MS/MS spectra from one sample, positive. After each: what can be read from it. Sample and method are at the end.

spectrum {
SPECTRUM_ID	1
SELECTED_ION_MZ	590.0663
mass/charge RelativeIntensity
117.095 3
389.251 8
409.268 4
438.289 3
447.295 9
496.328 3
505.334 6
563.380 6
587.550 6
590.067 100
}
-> Likely inorganic or metal-containing ion. A better scan would help confirm this. Retention 10.1 min.

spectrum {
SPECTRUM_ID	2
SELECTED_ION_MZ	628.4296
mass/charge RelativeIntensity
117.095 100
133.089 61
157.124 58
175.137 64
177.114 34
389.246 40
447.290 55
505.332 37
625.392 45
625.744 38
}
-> Likely siloxane background ion. A better scan would help confirm this. Retention 9.0 min.

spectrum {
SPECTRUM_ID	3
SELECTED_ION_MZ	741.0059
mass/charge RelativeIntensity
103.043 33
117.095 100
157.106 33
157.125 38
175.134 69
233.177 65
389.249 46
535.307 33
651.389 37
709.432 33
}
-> Unknown. Retention 8.5 min.

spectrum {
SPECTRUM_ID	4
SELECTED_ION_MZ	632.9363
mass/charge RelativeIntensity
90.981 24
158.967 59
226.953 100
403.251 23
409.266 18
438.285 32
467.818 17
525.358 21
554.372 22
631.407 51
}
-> Likely inorganic or metal-containing ion. A better scan would help confirm this. Retention 11.9 min.

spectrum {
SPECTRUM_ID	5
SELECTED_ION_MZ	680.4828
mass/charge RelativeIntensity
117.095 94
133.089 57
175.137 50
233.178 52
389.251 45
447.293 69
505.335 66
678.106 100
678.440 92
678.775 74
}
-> Not annotated. Retention 9.3 min.

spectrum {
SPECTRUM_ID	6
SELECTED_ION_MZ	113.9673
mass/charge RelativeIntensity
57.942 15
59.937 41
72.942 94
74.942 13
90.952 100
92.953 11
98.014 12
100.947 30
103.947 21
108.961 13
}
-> Likely inorganic or metal-containing ion. Retention 12.4 min.

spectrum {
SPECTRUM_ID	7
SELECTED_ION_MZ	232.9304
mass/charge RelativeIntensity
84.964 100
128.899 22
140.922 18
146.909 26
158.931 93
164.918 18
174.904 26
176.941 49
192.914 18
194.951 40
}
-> Likely inorganic or metal-containing ion. Retention 12.5 min.

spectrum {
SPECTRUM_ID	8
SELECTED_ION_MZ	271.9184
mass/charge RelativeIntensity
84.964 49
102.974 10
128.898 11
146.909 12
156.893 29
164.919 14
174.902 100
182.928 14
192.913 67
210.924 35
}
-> Likely inorganic or metal-containing ion. Retention 12.5 min.

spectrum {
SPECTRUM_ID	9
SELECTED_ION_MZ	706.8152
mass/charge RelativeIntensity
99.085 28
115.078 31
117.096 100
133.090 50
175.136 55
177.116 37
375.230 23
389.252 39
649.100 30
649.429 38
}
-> No annotation. Retention 9.0 min.

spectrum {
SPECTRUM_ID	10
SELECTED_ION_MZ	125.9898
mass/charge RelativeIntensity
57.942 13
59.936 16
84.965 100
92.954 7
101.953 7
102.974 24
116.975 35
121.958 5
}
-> Likely inorganic or metal-containing ion. Retention 12.4 min.

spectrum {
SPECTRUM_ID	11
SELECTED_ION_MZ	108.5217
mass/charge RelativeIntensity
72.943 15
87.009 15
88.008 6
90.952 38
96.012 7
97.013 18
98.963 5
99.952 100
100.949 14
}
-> Likely inorganic or metal-containing ion. Retention 12.4 min.

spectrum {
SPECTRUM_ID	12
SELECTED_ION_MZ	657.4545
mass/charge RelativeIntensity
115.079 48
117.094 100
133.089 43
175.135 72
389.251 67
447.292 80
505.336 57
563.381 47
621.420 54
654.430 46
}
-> Best ion formula, uncertain: C34H66NaO10+. The call may need more than this one scan. Retention 9.6 min.

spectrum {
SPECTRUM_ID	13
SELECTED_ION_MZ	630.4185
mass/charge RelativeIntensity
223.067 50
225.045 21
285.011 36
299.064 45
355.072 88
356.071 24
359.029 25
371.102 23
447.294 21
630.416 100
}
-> Likely siloxane background ion. Retention 9.0 min.

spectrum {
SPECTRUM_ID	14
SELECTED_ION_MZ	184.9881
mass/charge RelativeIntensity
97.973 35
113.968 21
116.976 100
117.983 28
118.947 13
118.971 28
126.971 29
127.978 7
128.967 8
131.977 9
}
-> Likely inorganic or metal-containing ion. Retention 12.4 min.

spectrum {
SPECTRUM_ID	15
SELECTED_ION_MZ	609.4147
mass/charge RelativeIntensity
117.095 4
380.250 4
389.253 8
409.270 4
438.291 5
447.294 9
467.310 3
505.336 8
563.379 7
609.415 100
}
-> Mass differences fit C2H6O to 563.379. Retention 10.3 min.

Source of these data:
Organism or sample type: Mus musculus
MS platform: impact
Sample: extract: 50% methanol; infection phase: post; health: Chagas disease (infected); latitude and longitude as deposited: 32.84 N, 117.26 W; material: feces; time: day 35 post-infection; treatment: Trypanosoma cruzi infection (CL+Luc); method: LC-MS C18 positive ESI, maXis Impact
Keywords: Chagas, fecal, Trypanosoma cruzi
